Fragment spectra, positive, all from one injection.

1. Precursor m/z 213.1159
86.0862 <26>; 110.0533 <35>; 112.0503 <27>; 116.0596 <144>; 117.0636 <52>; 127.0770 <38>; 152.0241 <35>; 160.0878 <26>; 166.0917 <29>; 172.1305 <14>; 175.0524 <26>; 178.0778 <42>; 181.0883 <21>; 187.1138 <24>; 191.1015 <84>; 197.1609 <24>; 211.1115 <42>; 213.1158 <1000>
Losses from the precursor: CH4O to 181.0883, H2O + NH3 to 178.0778. No confident formula. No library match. It comes off at 98 s.

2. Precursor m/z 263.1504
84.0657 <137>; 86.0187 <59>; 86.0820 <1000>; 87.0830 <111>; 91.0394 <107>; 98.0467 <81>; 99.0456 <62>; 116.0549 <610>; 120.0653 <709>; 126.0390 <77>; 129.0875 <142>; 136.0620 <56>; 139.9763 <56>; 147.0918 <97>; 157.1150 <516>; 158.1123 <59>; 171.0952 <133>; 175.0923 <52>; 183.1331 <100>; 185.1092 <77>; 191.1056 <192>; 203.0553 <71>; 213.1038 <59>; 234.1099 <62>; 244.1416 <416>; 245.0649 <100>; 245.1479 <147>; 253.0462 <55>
By mass alone: 91.0394 C3H7O3+. No confident formula. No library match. It comes off at 99 s.

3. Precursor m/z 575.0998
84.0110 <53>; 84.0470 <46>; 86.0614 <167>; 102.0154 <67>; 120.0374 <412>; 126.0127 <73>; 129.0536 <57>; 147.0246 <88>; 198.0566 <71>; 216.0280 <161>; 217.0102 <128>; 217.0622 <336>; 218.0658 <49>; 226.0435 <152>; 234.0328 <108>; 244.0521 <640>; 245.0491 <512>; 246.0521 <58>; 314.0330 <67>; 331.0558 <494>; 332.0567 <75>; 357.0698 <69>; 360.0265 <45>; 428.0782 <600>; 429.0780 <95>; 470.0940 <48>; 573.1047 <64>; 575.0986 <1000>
Best ion formula, uncertain: C24H24NaO15+. (p = 0.57). It comes off at 102 s.
Fragment ions: m/z 129.0536 C6H9O3+ | m/z 217.0102 C9H6NaO5+ | m/z 217.0622 C14H10NaO+ | m/z 245.0491 C6H13O10+ | m/z 331.0558 C18H12NaO5+ | m/z 357.0698 C20H14NaO5+ | m/z 575.0986 C24H24NaO15+ precursor

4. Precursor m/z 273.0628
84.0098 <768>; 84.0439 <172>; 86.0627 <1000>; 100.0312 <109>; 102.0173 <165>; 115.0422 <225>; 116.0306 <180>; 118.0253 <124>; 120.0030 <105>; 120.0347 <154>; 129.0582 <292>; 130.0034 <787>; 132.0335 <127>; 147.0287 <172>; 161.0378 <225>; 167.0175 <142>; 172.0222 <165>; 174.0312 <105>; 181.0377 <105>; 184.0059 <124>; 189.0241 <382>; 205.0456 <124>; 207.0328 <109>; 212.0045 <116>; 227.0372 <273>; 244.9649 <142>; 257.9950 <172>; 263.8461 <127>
By mass alone: 102.0173 C3H4NO3+, 84.0439 C4H6NO+. No confident formula. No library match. It comes off at 103 s.

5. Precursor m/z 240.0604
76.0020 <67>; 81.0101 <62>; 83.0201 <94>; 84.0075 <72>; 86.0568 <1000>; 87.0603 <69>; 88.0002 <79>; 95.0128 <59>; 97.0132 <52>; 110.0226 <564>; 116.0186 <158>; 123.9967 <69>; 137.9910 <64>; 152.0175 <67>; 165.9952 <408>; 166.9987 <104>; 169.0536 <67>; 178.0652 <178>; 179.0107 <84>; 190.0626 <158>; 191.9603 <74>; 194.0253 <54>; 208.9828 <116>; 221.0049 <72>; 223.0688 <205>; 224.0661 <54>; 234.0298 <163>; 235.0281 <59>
By mass alone: 95.0128 C5H3O2+, 84.0075 C3H2NO2+. No confident formula. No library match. It comes off at 103 s.

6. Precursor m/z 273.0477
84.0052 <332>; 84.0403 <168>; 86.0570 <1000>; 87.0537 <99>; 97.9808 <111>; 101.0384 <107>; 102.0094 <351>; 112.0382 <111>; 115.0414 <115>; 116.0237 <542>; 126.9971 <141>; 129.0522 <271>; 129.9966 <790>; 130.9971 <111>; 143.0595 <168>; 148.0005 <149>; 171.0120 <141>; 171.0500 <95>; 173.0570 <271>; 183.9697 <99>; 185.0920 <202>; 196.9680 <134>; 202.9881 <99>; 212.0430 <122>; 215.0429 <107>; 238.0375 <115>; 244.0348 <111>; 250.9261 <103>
By mass alone: 143.0595 C9H7N2+. No confident formula. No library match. It comes off at 103 s.

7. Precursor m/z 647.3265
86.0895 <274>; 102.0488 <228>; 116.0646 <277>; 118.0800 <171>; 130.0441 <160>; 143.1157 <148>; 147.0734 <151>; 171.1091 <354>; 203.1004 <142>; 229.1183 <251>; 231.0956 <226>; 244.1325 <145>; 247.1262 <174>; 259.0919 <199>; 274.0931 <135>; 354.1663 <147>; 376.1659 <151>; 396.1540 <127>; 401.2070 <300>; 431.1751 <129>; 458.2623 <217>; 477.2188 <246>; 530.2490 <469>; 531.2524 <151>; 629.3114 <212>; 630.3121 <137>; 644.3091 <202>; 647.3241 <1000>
Likely formula C27H46N6O12 ([M+H]+, ion C27H47N6O12+). This scan alone may not settle the call. (p = 0.80). It comes off at 109 s.
Fragment ions: m/z 244.1325 C15H18NO2+ | m/z 376.1659 C10H26N5O10+ | m/z 396.1540 C9H26N5O12+ | m/z 629.3114 C27H45N6O11+ loss of H2O | m/z 647.3241 C27H47N6O12+ precursor

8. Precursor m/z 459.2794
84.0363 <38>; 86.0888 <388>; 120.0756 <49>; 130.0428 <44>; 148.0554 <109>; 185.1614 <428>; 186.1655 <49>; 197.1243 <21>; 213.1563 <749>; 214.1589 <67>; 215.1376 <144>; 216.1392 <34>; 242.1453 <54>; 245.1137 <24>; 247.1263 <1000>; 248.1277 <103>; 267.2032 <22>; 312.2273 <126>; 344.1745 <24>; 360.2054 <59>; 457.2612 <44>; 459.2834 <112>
Best ion formula, uncertain: C21H39N4O7+. Some main peaks are unassigned, so the spectrum may be mixed. It comes off at 125 s.

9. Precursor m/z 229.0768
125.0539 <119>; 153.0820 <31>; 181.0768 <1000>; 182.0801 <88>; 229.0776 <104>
Best ion formula, uncertain: C13H10FN2O+. It comes off at 131 s.

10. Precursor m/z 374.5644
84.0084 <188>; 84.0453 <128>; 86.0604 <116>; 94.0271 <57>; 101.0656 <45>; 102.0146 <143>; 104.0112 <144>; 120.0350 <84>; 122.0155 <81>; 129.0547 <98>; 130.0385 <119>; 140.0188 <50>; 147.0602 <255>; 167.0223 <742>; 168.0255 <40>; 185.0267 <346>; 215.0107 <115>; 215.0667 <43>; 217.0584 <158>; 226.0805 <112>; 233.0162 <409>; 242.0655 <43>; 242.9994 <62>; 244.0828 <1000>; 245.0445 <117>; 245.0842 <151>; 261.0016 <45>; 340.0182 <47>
By mass alone: 86.0604 C4H8NO+, 84.0453 C4H6NO+, 84.0084 C3H2NO2+. No confident formula. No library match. It comes off at 147 s.

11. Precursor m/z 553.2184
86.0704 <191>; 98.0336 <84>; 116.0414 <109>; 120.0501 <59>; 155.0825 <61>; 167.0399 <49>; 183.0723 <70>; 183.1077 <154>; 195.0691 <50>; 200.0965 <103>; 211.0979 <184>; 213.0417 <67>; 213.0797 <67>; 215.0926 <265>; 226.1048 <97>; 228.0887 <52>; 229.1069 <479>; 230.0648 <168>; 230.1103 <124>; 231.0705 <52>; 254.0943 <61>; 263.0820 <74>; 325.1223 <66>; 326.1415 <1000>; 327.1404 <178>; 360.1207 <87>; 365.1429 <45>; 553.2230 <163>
By mass alone: 98.0336 C3H4N3O+, 86.0704 C3H8N3+. No confident formula. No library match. It comes off at 166 s.

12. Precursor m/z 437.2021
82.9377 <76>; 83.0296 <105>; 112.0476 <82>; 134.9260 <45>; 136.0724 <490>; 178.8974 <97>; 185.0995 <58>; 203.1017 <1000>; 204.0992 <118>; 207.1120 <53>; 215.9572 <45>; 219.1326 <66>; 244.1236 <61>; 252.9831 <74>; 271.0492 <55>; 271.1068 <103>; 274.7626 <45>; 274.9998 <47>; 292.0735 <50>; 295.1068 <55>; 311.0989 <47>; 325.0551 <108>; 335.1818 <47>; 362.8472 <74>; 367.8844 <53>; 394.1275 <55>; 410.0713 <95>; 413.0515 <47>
Best ion formula, uncertain: C20H29N4O7+. (p = 0.57). It comes off at 317 s.
Fragment ions: m/z 203.1017 C8H15N2O4+ | m/z 207.1120 C11H15N2O2+ | m/z 219.1326 C9H19N2O4+ | m/z 271.1068 C15H15N2O3+ loss of C5H14N2O4 | m/z 295.1068 C17H15N2O3+ loss of C3H14N2O4 | m/z 311.0989 C12H15N4O6+ loss of C8H14O

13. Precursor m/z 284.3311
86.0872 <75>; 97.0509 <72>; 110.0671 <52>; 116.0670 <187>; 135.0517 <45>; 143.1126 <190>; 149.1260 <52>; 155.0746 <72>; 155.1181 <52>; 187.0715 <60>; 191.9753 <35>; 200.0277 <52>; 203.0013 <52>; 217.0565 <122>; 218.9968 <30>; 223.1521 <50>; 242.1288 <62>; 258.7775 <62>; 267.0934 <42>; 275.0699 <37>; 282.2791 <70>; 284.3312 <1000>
Best ion formula, uncertain: C19H42N+. It comes off at 320 s.

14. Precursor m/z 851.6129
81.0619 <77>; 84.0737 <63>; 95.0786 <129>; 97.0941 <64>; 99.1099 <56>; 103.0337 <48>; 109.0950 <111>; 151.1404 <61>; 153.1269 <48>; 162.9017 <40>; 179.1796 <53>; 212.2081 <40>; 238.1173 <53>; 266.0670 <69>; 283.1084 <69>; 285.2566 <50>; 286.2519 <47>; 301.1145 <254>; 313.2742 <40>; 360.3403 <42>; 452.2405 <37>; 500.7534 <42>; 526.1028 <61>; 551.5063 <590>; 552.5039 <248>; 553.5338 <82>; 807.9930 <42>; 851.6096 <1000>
Best ion formula, uncertain: C44H88N2O11P+. (p = 0.58). It comes off at 470 s.
Fragment ions: m/z 153.1269 C10H17O+ | m/z 179.1796 C13H23+ | m/z 266.0670 C12H12NO6+ | m/z 285.2566 C21H33+ | m/z 286.2519 C20H32N+ | m/z 851.6096 C44H88N2O11P+ precursor
Ranked candidates for C44H87N2O11P [M+H]+: CCCCCCCCCCCCCCCC(=O)OCC(COP(=O)(O)OCC(O)COC(=O)C(N)CCCCN)OC(=O)CCCCCCCCCCCCCCC, p=0.43 | not listed, p=0.57

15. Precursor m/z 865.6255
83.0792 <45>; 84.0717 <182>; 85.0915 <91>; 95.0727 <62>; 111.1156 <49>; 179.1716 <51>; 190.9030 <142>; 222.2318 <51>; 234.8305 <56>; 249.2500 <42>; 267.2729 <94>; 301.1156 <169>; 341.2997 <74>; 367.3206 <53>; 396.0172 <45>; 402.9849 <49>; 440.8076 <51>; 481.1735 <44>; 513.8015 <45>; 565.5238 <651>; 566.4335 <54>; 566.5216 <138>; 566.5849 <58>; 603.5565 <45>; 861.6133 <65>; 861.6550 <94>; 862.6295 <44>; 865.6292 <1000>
By mass alone: 111.1156 C8H15+. No confident formula. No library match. It comes off at 514 s.

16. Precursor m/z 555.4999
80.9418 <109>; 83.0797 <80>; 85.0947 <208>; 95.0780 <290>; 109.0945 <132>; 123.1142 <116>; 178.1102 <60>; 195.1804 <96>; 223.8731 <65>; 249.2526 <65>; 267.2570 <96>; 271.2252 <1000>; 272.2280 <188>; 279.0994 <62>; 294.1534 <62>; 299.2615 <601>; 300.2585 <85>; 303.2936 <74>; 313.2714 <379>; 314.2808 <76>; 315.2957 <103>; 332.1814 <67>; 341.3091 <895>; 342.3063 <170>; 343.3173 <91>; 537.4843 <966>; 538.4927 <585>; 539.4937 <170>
Best ion formula, uncertain: C34H67O5+. This scan alone may not settle the call. Some main peaks are unassigned, so the spectrum may be mixed. It comes off at 521 s.

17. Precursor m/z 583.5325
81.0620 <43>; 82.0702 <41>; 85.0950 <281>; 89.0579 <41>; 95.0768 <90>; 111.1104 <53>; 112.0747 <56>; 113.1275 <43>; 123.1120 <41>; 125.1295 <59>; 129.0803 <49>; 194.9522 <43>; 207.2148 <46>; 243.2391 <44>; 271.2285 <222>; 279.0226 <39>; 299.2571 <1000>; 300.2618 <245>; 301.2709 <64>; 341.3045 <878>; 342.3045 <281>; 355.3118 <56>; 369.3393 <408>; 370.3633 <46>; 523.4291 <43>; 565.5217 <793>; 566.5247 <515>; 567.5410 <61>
Best ion formula, uncertain: C36H71O5+. It comes off at 555 s.
Fragment ions: m/z 299.2571 C18H35O3+ | m/z 301.2709 C18H37O3+ | m/z 341.3045 C21H41O3+ | m/z 565.5217 C36H69O4+ loss of H2O

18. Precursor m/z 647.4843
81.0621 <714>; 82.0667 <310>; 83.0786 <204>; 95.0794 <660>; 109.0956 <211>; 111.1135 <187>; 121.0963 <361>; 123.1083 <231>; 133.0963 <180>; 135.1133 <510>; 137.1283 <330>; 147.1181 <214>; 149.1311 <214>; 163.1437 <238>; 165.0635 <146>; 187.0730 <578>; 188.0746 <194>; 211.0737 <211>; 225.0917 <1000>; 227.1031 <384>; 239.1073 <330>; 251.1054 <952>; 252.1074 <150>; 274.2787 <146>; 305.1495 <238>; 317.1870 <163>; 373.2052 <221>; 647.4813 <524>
By mass alone: 133.0963 C5H13N2O2+, 121.0963 C4H13N2O2+. No confident formula. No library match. It comes off at 581 s.

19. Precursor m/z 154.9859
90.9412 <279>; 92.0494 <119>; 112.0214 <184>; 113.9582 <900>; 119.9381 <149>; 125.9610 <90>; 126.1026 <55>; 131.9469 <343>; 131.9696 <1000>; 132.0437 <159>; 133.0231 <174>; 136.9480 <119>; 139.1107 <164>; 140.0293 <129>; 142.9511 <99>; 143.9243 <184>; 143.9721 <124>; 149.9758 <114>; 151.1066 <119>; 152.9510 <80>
No confident formula. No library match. It comes off at 619 s.

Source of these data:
Source given for the study: Homo sapiens
MS platform: maXis
Preparation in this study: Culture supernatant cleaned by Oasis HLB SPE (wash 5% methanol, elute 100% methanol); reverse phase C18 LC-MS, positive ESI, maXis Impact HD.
Medium: tryptic soy broth
Material: culture supernatant
Strain: Staphylococcus epidermidis M23864:W2
Extract: SPE, 100% methanol elution
Method: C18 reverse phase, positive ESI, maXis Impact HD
Setting: aerobic
Dataset: HMP cultures full set
Repository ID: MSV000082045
